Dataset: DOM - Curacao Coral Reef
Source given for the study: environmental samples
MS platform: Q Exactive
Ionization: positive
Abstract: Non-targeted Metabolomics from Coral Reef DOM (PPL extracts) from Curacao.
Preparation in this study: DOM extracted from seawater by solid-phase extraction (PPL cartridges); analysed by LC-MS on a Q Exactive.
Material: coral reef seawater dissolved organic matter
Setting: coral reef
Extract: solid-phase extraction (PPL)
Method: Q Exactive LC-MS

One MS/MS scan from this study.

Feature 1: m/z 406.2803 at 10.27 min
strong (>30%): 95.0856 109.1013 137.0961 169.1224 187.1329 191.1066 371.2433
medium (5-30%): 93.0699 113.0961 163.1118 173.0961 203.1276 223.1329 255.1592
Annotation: Tentative composition C20H40NO7+.
Peak formulas, by exact mass: 93.0699 = C7H9+; 95.0856 = C7H11+; 109.1013 = C8H13+; 113.0961 = C7H13O+; 137.0961 = C9H13O+; 163.1118 = C11H15O+; 169.1224 = C10H17O2+; 173.0961 = C12H13O+; 187.1329 = C10H19O3+; 191.1066 = C12H15O2+; 203.1276 = C10H19O4+; 223.1329 = C13H19O3+ (C7H21NO4 lost); 371.2433 = C20H35O6+ (H2O + NH3 lost)
